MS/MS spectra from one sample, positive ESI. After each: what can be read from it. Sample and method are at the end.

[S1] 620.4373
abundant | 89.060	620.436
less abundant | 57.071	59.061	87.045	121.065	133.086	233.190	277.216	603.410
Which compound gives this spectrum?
Ion C32H62NO10+, likely [M+NH4]+ of C32H58O10; structure open. (p = 0.94). Observed at 65 s.
Possible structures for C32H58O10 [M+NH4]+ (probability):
Igepal CA, CC(C)(C)CC(C)(C)c1ccc(OCCOCCOCCOCCOCCOCCOCCOCCOCCO)cc1, p=0.30
CCCCCCCCc1ccc(OCCOCCOCCOCCOCCOCCOCCOCCOCCO)cc1, p=0.19
something else, p=0.51
Annotated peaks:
57.071 C4H9+
87.045 C4H7O2+
89.060 C4H9O2+
121.065 C8H9O+
133.086 C6H13O3+
233.190 C16H25O+
277.216 C18H29O2+
603.410 C32H59O10+
620.436 C32H62NO10+ precursor

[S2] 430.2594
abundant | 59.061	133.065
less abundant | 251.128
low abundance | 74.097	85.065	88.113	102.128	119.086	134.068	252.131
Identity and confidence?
Small ions: 88.113 C5H14N+, 59.061 C2H7N2+. Observed at 65 s.

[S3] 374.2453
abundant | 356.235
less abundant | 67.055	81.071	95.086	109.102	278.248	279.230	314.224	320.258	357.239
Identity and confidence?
Tentative formulas, best first: C21H32N3O3+, score 0.53. If right, neutral C21H31N3O3, [M+H]+. If C21H32N3O3+: peaks explained: 356.235 C21H30N3O2+, 314.224 C19H28N3O+, 278.248 C18H32NO+, 109.102 C8H13+, 95.086 C7H11+, 81.071 C6H9+, 67.055 C5H7+. Neutral losses: H2O to 356.235, C2H4O2 to 314.224. Observed at 66 s.

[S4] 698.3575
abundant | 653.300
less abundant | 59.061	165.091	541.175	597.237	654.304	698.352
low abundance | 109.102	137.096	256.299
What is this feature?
Neutral losses: C2H7N to 653.300. Small ions: 109.102 C8H13+, 59.061 C2H7N2+. Observed at 66 s.

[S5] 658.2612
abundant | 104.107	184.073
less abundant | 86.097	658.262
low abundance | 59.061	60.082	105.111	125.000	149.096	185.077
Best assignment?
Small ions: 104.107 C5H14NO+, 86.097 C5H12N+, 60.082 C3H10N+, 59.061 C2H7N2+. Possible markers: 104.107 (choline). Observed at 67 s.

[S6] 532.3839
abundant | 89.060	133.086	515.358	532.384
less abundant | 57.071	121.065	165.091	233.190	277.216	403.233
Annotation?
[M+NH4]+ of C28H50O8; best candidate, uncertain: CC(C)(C)CC(C)(C)c1ccc(OCCOCCOCCOCCOCCOCCOCCO)cc1. (p = 0.69). Observed at 67 s.
Possible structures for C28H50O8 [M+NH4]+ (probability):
CC(C)(C)CC(C)(C)c1ccc(OCCOCCOCCOCCOCCOCCOCCO)cc1, p=0.69
CCCCCCCCc1ccc(OCCOCCOCCOCCOCCOCCOCCO)cc1, p=0.06
something else, p=0.25
Annotated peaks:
57.071 C4H9+
121.065 C8H9O+
165.091 C10H13O2+
233.190 C16H25O+
277.216 C18H29O2+
403.233 C20H35O8+
515.358 C28H51O8+
532.384 C28H54NO8+ precursor

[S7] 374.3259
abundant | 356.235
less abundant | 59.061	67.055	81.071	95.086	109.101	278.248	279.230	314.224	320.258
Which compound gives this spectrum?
Small ions: 109.101 C8H13+, 95.086 C7H11+, 81.071 C6H9+, 67.055 C5H7+, 59.061 C2H7N2+. Observed at 68 s.

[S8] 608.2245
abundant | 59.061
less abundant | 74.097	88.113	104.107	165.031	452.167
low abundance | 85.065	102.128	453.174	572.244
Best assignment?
Small ions: 104.107 C5H14NO+, 102.128 C6H16N+, 88.113 C5H14N+, 74.097 C4H12N+, 59.061 C2H7N2+. Possible markers: 104.107 (choline). Observed at 69 s.

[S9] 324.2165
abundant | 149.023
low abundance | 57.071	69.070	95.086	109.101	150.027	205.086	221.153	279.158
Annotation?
[M+NH4]+ of C18H26O4; a weak lead is 2-O-(3-methylbutyl) 1-O-pentyl benzene-1,2-dicarboxylate, CCCCCOC(=O)c1ccccc1C(=O)OCCC(C)C or something close to it. (p = 0.50). Observed at 69 s.
Annotated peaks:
57.071 C4H9+
149.023 C8H5O3+
221.153 C14H21O2+
279.158 C16H23O4+

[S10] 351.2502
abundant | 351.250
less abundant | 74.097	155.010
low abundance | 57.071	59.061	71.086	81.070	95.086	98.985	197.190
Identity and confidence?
Best ion formula, uncertain: C19H36NaO4+. Observed at 70 s.

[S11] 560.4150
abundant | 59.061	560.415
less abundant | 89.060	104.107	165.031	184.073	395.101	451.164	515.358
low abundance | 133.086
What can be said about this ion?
Neutral losses: C2H7N to 515.358. Small ions: 104.107 C5H14NO+, 89.060 C4H9O2+, 59.061 C2H7N2+. Possible markers: 104.107 (choline), 89.060 (polyethylene glycol unit). Observed at 70 s.

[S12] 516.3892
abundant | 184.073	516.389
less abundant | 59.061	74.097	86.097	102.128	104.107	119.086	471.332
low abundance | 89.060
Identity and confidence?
Neutral losses: C2H7N to 471.332. Small ions: 119.086 C9H11+, 104.107 C5H14NO+, 102.128 C6H16N+, 89.060 C4H9O2+, 86.097 C5H12N+, 74.097 C4H12N+, 59.061 C2H7N2+. Possible markers: 104.107 (choline). Observed at 71 s.

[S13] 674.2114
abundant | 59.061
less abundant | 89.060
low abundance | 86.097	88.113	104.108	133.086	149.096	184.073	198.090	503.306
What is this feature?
Small ions: 104.108 C5H14NO+, 89.060 C4H9O2+, 59.061 C2H7N2+. Possible markers: 89.060 (polyethylene glycol unit). Observed at 71 s.

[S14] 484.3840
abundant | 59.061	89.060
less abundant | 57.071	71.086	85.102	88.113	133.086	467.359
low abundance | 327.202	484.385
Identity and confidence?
Composition C24H54NO8+; not identified further. (p = 1.00). Observed at 71 s.
Annotated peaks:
57.071 C4H9+
71.086 C5H11+
85.102 C6H13+
89.060 C4H9O2+
133.086 C6H13O3+
327.202 C14H31O8+
467.359 C24H51O8+
484.385 C24H54NO8+ precursor

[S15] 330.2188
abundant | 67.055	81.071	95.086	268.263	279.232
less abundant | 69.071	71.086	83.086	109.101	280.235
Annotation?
Small ions: 109.101 C8H13+, 95.086 C7H11+, 83.086 C6H11+, 81.071 C6H9+, 71.086 C5H11+, 69.071 C5H9+, 67.055 C5H7+. Observed at 72 s.

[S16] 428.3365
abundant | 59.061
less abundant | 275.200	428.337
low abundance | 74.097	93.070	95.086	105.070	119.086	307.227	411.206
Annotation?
Composition C24H46NO5+; not identified further. A better scan would help confirm this. Some main peaks are unassigned, so the spectrum may be mixed. Observed at 73 s.

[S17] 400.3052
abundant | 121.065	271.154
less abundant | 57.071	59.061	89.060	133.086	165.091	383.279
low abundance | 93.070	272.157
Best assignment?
Likely Triton X-45(n=4), CC(C)(C)CC(C)(C)c1ccc(OCCOCCOCCOCCO)cc1 (C22H38O5, [M+NH4]+). (p = 0.78). Observed at 73 s.
Possible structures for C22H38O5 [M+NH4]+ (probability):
Triton X-45(n=4), CC(C)(C)CC(C)(C)c1ccc(OCCOCCOCCOCCO)cc1, p=0.78
something else, p=0.22
Annotated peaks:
57.071 C4H9+ (*C(C)(C)C)
93.070 C7H9+
121.065 C8H9O+
165.091 C10H13O2+
271.154 C14H23O5+ (*c1ccc(OCCOCCOCCOCCO)cc1)
383.279 C22H39O5+

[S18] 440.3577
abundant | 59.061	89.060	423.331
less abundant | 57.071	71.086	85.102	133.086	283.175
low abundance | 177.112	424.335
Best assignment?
[M+NH4]+ of C22H46O7; a weak lead is CCCCCCCCCCOCCOCCOCCOCCOCCOCCO or something close to it. (p = 0.52). Observed at 73 s.
Possible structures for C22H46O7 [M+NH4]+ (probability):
CCCCCCCCCCOCCOCCOCCOCCOCCOCCO, p=0.52
CCCCCCCC(C)COCCOCCOCCOCCOCCOCCO, p=0.03
something else, p=0.45
Annotated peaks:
57.071 C4H9+
71.086 C5H11+
85.102 C6H13+
89.060 C4H9O2+
133.086 C6H13O3+
177.112 C8H17O4+
283.175 C12H27O7+
423.331 C22H47O7+

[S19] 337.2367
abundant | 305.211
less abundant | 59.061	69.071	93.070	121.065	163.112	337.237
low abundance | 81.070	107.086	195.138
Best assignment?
Ion C20H33O4+, likely [M+H]+ of C20H32O4; structure open. (p = 0.81). Observed at 73 s.
Annotated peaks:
69.071 C5H9+
81.070 C6H9+
93.070 C7H9+
107.086 C8H11+
121.065 C8H9O+
163.112 C11H15O+
195.138 C12H19O2+
305.211 C19H29O3+
337.237 C20H33O4+ precursor

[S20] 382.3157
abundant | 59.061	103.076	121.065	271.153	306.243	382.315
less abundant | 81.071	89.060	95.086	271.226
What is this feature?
Small ions: 95.086 C7H11+, 89.060 C4H9O2+, 81.071 C6H9+, 59.061 C2H7N2+. Possible markers: 89.060 (polyethylene glycol unit). Observed at 73 s.

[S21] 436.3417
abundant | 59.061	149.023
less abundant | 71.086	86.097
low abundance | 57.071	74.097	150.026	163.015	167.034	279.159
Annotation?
Ion C26H46NO4+, likely [M+NH4]+ of C26H42O4; structure open. (p = 0.81). Observed at 74 s.
Annotated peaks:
57.071 C4H9+
71.086 C5H11+
149.023 C8H5O3+
167.034 C8H7O4+

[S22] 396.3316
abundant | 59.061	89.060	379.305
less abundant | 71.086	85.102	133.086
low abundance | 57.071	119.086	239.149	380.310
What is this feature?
Ion C20H46NO6+, likely [M+NH4]+ of C20H42O6; structure open. (p = 0.94). Observed at 75 s.
Possible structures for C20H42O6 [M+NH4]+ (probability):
2-[2-[2-[2-(2-decoxyethoxy)ethoxy]ethoxy]ethoxy]ethanol, CCCCCCCCCCOCCOCCOCCOCCOCCO, p=0.52
CCCCC(C)CCCCOCCOCCOCCOCCOCCO, p=0.06
CCCCCCC(C)CCOCCOCCOCCOCCOCCO, p=0.05
CC(C)CCCCCCCOCCOCCOCCOCCOCCO, p=0.04
CCCCCC(C)CCCOCCOCCOCCOCCOCCO, p=0.04
something else, p=0.29
Annotated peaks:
57.071 C4H9+
71.086 C5H11+
85.102 C6H13+
89.060 C4H9O2+
119.086 C9H11+
133.086 C6H13O3+
239.149 C10H23O6+
379.305 C20H43O6+

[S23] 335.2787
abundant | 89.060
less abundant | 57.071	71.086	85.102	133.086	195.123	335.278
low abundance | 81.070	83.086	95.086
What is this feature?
[M+H]+ of C18H38O5; a weak lead is 2-[2-[2-(2-decoxyethoxy)ethoxy]ethoxy]ethanol, CCCCCCCCCCOCCOCCOCCOCCO or something close to it. (p = 0.67). Observed at 75 s.
Possible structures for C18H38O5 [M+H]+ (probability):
2-[2-[2-(2-decoxyethoxy)ethoxy]ethoxy]ethanol, CCCCCCCCCCOCCOCCOCCOCCO, p=0.67
something else, p=0.33
Annotated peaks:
57.071 C4H9+
71.086 C5H11+
81.070 C6H9+
83.086 C6H11+
85.102 C6H13+
95.086 C7H11+
195.123 C8H19O5+
335.278 C18H39O5+ precursor

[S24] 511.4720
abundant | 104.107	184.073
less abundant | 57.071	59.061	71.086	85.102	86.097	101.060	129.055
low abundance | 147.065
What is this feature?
Small ions: 104.107 C5H14NO+, 86.097 C5H12N+, 85.102 C6H13+, 71.086 C5H11+, 59.061 C2H7N2+, 57.071 C4H9+. Possible markers: 104.107 (choline). Observed at 75 s.

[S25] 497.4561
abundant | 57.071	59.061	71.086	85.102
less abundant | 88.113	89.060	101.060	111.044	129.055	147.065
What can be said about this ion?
Composition C31H61O4+; not identified further. (p = 0.95). Observed at 75 s.
Annotated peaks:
57.071 C4H9+
71.086 C5H11+
85.102 C6H13+
101.060 C5H9O2+
111.044 C6H7O2+
129.055 C6H9O3+
147.065 C6H11O4+

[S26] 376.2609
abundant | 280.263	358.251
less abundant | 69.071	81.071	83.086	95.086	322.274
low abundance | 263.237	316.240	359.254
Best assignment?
Best ion formula, uncertain: C20H39ClNO3+. (p = 0.54). Observed at 76 s.
Annotated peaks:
69.071 C5H9+
81.071 C6H9+
83.086 C6H11+
95.086 C7H11+
263.237 C18H31O+
280.263 C18H34NO+
316.240 C18H35ClNO+
322.274 C20H36NO2+
358.251 C20H37ClNO2+

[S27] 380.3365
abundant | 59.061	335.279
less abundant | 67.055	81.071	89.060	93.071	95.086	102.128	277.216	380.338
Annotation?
Best ion formula, uncertain: C20H46NO5+. A better scan would help confirm this. (p = 0.80). Observed at 76 s.
Annotated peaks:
67.055 C5H7+
81.071 C6H9+
93.071 C7H9+
95.086 C7H11+
335.279 C18H39O5+
380.338 C20H46NO5+ precursor

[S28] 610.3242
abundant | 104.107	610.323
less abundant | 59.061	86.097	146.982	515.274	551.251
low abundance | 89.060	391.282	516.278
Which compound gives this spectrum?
Neutral losses: C3H9N to 551.251. Small ions: 104.107 C5H14NO+, 89.060 C4H9O2+, 86.097 C5H12N+, 59.061 C2H7N2+. Possible markers: 104.107 (choline). Observed at 77 s.

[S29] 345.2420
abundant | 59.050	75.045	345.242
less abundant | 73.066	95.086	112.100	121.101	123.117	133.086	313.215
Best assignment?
Small ions: 123.117 C9H15+, 121.101 C9H13+, 95.086 C7H11+, 75.045 C3H7O2+, 73.066 C4H9O+, 59.050 C3H7O+. Observed at 77 s.

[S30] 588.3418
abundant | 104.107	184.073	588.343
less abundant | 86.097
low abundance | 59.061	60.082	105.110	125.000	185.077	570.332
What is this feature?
Small ions: 104.107 C5H14NO+, 86.097 C5H12N+, 60.082 C3H10N+. Possible markers: 104.107 (choline). Observed at 78 s.

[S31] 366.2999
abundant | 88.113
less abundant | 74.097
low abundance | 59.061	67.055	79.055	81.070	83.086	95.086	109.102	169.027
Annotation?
Best ion formula, uncertain: C22H40NO3+. (p = 0.78). Observed at 78 s.
Annotated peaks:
67.055 C5H7+
74.097 C4H12N+
79.055 C6H7+
81.070 C6H9+
83.086 C6H11+
88.113 C5H14N+
95.086 C7H11+
109.102 C8H13+

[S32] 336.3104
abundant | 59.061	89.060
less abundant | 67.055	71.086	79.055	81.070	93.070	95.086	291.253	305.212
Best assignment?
[M+NH4]+ of C18H38O4; a weak lead is Triethylene Glycol Monododecyl Ether, CCCCCCCCCCCCOCCOCCOCCO or something close to it. (p = 0.62). Observed at 78 s.
Possible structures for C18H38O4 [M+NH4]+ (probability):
Triethylene Glycol Monododecyl Ether, CCCCCCCCCCCCOCCOCCOCCO, p=0.62
something else, p=0.38
Annotated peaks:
67.055 C5H7+
71.086 C5H11+
79.055 C6H7+
81.070 C6H9+
93.070 C7H9+
95.086 C7H11+
291.253 C16H35O4+

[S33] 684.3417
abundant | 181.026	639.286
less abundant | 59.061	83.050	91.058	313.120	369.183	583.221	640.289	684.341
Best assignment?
Neutral losses: C2H7N to 639.286. Small ions: 83.050 C5H7O+, 59.061 C2H7N2+. Observed at 79 s.

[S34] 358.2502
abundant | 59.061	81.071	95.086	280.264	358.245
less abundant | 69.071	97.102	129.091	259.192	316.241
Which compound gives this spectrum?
Neutral losses: C2H2O to 316.241. Small ions: 97.102 C7H13+, 95.086 C7H11+, 81.071 C6H9+, 69.071 C5H9+, 59.061 C2H7N2+. Observed at 79 s.

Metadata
Species: Homo sapiens
Sample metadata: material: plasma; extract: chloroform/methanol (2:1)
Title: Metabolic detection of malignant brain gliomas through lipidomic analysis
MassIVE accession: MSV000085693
